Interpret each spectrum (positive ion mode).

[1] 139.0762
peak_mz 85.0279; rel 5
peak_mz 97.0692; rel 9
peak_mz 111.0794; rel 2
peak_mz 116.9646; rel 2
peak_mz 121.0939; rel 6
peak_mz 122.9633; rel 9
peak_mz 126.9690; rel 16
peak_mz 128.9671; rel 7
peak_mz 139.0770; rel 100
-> C8H11O2+; most likely C8H10O2 as [M+H]+. No structure assigned. Retention 9.0 min.

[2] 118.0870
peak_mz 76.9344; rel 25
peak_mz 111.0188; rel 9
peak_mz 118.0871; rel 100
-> The ion is C5H12NO2+. This scan alone may not settle the call. Retention 9.0 min.

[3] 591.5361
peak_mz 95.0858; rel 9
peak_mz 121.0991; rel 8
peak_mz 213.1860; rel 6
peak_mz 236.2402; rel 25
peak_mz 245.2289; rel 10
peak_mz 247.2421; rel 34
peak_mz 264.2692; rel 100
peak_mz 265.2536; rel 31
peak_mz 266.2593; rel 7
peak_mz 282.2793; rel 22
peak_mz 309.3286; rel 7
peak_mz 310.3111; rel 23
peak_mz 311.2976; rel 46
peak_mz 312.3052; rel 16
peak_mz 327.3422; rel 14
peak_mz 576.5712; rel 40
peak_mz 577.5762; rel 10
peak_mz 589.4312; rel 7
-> Ion formula probably C38H71O4+. This scan alone may not settle the call. Much of the strong signal is not assigned to this ion. Retention 9.1 min.

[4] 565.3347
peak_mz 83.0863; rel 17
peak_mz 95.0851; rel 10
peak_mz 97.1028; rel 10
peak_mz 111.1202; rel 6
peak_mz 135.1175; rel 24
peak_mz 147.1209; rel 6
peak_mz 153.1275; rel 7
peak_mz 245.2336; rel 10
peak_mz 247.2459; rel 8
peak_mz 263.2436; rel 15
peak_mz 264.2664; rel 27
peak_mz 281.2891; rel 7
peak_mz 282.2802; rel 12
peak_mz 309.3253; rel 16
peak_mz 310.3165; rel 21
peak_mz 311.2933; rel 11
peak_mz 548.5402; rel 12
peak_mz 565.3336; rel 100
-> By mass alone: 135.1175 C10H15+, 83.0863 C6H11+. Retention 9.1 min.

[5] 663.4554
peak_mz 117.0915; rel 10
peak_mz 191.0039; rel 10
peak_mz 223.0846; rel 8
peak_mz 251.0471; rel 19; id C12H12O4P+
peak_mz 327.0796; rel 50; id C18H16O4P+
peak_mz 328.0838; rel 16
peak_mz 383.1449; rel 36; id C22H24O4P+
peak_mz 384.1408; rel 10
peak_mz 439.2041; rel 30; id C26H32O4P+
peak_mz 440.2080; rel 22
peak_mz 495.2660; rel 61
peak_mz 496.2738; rel 20
peak_mz 551.3312; rel 35; id C34H48O4P+
peak_mz 607.3953; rel 100; id C38H56O4P+ (C4H8 lost)
peak_mz 608.3983; rel 18
peak_mz 609.3627; rel 9
peak_mz 661.5397; rel 24
peak_mz 663.4548; rel 83; id C42H64O4P+ precursor
-> [M+H]+ of C42H63O4P; best candidate, uncertain: Tris(2,4-di-tert-butylphenyl)phosphate, CC(C)(C)c1ccc(OP(=O)(Oc2ccc(C(C)(C)C)cc2C(C)(C)C)Oc2ccc(C(C)(C)C)cc2C(C)(C)C)c(C(C)(C)C)c1. This scan alone may not settle the call. Retention 9.1 min.
Ranked candidates for C42H63O4P [M+H]+: Tris(2,4-di-tert-butylphenyl)phosphate, CC(C)(C)c1ccc(OP(=O)(Oc2ccc(C(C)(C)C)cc2C(C)(C)C)Oc2ccc(C(C)(C)C)cc2C(C)(C)C)c(C(C)(C)C)c1: 56% | tris(2,6-ditert-butylphenyl) phosphate, CC(C)(C)c1cccc(C(C)(C)C)c1OP(=O)(Oc1c(C(C)(C)C)cccc1C(C)(C)C)Oc1c(C(C)(C)C)cccc1C(C)(C)C: 4% | something else: 40%

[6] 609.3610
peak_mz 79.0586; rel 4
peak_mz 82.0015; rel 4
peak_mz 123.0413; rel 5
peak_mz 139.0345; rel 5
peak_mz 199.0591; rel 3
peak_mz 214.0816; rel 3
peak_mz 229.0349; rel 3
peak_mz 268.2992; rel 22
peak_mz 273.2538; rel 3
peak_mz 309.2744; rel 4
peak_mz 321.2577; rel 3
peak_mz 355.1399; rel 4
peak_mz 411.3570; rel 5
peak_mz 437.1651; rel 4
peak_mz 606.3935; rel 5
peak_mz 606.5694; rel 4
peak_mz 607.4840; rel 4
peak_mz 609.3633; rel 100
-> Unassigned. Retention 9.1 min.

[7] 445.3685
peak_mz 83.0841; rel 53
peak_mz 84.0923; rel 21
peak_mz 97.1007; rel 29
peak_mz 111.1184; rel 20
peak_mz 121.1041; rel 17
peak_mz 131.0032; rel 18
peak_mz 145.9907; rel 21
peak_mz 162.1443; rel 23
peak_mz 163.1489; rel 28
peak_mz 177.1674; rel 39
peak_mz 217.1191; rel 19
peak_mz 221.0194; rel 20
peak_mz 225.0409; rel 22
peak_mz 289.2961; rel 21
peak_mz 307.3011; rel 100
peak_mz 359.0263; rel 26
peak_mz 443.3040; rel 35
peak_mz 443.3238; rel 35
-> Ion formula probably C29H49O3+. This scan alone may not settle the call. Much of the strong signal is not assigned to this ion. Retention 9.1 min.

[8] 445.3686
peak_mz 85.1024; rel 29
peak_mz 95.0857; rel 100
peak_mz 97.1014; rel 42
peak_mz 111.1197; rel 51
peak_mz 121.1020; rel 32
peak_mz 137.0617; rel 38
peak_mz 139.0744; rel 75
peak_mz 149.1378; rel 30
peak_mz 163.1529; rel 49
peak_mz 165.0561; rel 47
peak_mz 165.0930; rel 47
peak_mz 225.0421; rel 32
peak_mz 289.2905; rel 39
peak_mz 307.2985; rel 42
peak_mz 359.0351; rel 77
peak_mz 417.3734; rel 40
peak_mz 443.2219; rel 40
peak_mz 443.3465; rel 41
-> Ion formula probably C29H49O3+. This scan alone may not settle the call. Much of the strong signal is not assigned to this ion. Retention 9.1 min.

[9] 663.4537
peak_mz 251.0491; rel 23; id C12H12O4P+
peak_mz 285.1617; rel 10; id C15H26O3P+
peak_mz 327.0802; rel 67; id C18H16O4P+
peak_mz 328.0850; rel 26
peak_mz 383.1419; rel 52; id C22H24O4P+
peak_mz 439.1460; rel 14
peak_mz 439.2025; rel 82
peak_mz 440.2089; rel 22
peak_mz 495.2681; rel 71; id C30H40O4P+
peak_mz 496.2725; rel 17
peak_mz 551.3275; rel 30
peak_mz 552.2733; rel 11
peak_mz 607.3943; rel 100; id C38H56O4P+ (C4H8 lost)
peak_mz 608.3990; rel 41
peak_mz 609.3897; rel 9
peak_mz 661.4452; rel 9
peak_mz 661.5365; rel 22
peak_mz 663.4557; rel 78; id C42H64O4P+ precursor
-> C42H64O4P+; most likely C42H63O4P as [M+H]+. No structure assigned. This scan alone may not settle the call. Retention 9.1 min.
Ranked candidates for C42H63O4P [M+H]+: Tris(2,4-di-tert-butylphenyl)phosphate, CC(C)(C)c1ccc(OP(=O)(Oc2ccc(C(C)(C)C)cc2C(C)(C)C)Oc2ccc(C(C)(C)C)cc2C(C)(C)C)c(C(C)(C)C)c1: 13% | tris(2,6-ditert-butylphenyl) phosphate, CC(C)(C)c1cccc(C(C)(C)C)c1OP(=O)(Oc1c(C(C)(C)C)cccc1C(C)(C)C)Oc1c(C(C)(C)C)cccc1C(C)(C)C: 3% | something else: 84%

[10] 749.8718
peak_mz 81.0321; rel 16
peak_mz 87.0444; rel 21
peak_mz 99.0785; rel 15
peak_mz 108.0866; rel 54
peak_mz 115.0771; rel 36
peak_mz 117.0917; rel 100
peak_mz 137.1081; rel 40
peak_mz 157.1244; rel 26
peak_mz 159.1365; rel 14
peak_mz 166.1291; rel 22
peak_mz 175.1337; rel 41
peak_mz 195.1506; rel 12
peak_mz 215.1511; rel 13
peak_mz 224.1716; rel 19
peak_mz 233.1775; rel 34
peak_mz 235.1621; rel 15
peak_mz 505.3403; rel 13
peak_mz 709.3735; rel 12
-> By mass alone: 137.1081 C8H13N2+, 117.0917 C6H13O2+, 87.0444 C4H7O2+. Retention 9.1 min.

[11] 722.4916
peak_mz 108.0850; rel 9
peak_mz 117.0920; rel 11; id C6H13O2+
peak_mz 251.0486; rel 14; id C12H12O4P+
peak_mz 262.2576; rel 9
peak_mz 299.2134; rel 8
peak_mz 327.0804; rel 31; id C18H16O4P+
peak_mz 383.1397; rel 54
peak_mz 439.2057; rel 64; id C26H32O4P+
peak_mz 440.2170; rel 17
peak_mz 495.2668; rel 96; id C30H40O4P+
peak_mz 496.2745; rel 34; id C30H41O4P+•
peak_mz 497.2747; rel 12
peak_mz 551.3295; rel 8; id C34H48O4P+
peak_mz 607.3971; rel 34
peak_mz 608.3878; rel 14; id C37H55NO4P+
peak_mz 663.4510; rel 100
peak_mz 664.4644; rel 55; id C42H65O4P+•
peak_mz 685.4240; rel 9
-> Ion formula probably C44H69NO5P+. Retention 9.1 min.

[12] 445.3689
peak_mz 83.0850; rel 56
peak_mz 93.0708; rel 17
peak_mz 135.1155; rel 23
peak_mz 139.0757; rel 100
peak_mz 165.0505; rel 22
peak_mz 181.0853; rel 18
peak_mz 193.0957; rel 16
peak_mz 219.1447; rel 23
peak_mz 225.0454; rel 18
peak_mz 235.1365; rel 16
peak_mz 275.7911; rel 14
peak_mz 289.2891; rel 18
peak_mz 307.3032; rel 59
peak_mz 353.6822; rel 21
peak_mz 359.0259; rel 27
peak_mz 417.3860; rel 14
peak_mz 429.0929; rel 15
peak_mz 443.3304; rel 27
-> The ion is C29H49O3+. This scan alone may not settle the call. Much of the strong signal is not assigned to this ion. Retention 9.2 min.

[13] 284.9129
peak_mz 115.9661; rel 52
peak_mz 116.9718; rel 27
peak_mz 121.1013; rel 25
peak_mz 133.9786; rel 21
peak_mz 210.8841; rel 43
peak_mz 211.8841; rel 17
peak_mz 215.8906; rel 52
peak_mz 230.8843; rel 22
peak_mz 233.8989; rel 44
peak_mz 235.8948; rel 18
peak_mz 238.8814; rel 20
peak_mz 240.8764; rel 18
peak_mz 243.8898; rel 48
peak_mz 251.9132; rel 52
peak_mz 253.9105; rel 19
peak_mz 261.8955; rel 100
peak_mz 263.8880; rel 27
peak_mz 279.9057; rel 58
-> Likely inorganic or metal-containing ion. Retention 9.2 min.

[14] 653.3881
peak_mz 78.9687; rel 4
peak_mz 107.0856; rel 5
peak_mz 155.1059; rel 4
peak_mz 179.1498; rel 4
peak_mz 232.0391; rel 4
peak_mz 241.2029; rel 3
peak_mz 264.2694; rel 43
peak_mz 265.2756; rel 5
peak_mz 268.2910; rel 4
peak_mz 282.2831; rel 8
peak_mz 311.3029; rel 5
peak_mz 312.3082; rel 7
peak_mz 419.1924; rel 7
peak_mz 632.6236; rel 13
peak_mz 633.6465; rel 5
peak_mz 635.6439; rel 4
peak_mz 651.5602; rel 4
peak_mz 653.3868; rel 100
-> By mass alone: 107.0856 C8H11+. Retention 9.2 min.

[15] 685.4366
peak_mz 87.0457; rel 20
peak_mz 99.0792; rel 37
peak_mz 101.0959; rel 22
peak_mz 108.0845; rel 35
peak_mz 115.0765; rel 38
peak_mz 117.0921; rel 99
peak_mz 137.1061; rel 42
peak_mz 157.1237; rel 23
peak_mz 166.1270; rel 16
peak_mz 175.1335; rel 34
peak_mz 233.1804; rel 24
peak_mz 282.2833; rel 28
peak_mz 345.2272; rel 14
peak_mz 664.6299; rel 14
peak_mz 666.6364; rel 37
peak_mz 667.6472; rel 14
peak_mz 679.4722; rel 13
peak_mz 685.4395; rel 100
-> Ion formula probably C42H63NaO4P+. Another ion of the same compound would help confirm this. Retention 9.2 min.

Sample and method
Source: Homo sapiens
Acquired on: maXis
Study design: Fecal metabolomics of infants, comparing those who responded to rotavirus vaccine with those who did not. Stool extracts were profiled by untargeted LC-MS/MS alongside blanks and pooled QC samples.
Sample metadata: extract: 90% ethanol; treatment: antibiotic use: Never; clinical group: rotavirus vaccine responder; cesarean delivery: No; material: stool
Study: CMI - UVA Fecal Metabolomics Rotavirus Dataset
